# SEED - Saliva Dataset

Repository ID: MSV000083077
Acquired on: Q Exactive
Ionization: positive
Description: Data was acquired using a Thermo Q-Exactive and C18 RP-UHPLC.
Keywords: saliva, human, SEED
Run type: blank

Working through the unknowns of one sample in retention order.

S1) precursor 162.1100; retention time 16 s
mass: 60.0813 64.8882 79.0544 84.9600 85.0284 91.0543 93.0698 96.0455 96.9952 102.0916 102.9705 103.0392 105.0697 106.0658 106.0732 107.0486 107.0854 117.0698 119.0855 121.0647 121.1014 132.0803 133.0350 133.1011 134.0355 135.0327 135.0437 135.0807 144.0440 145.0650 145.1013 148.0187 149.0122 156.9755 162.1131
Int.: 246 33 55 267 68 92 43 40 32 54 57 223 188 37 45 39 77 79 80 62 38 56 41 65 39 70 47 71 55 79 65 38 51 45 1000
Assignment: Unassigned.

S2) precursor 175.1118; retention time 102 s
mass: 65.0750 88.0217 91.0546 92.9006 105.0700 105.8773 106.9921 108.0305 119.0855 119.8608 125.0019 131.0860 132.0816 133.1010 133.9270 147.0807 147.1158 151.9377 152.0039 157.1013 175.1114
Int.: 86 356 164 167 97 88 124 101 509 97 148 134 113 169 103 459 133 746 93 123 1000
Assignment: Ion formula C12H15O+; adduct and structure open.

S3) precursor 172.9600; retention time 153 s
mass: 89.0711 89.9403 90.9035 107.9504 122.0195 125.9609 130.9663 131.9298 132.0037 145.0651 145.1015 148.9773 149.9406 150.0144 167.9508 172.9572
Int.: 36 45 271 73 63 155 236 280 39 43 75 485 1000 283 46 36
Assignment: Reads as inorganic or metal-containing ion.

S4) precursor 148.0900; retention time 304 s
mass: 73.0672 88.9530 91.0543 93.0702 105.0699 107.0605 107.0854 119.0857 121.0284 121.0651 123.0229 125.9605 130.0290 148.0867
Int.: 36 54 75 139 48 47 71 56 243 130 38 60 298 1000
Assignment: Small ions: 121.0651 C8H9O+, 119.0857 C9H11+, 107.0854 C8H11+, 105.0699 C8H9+, 93.0702 C7H9+, 91.0543 C7H7+. Often a marker: 91.0543 (benzyl or tropylium); isomers are possible.

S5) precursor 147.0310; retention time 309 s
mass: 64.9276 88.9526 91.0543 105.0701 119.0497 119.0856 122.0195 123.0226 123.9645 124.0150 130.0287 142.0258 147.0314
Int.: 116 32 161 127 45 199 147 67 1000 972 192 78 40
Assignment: Not annotated.

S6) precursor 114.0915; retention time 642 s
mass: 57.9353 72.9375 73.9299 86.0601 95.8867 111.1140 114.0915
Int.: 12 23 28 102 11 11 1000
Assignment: Best ion formula, uncertain: C6H12NO+.
Chance of each structure for C6H11NO [M+H]+: 0.16 1-Ethyl-2-pyrrolidinone, CCN1CCCC1=O; 0.84 not listed
Fragment ions: 114.0915 = precursor; 86.0601 = C4H8NO+ loss of C2H4
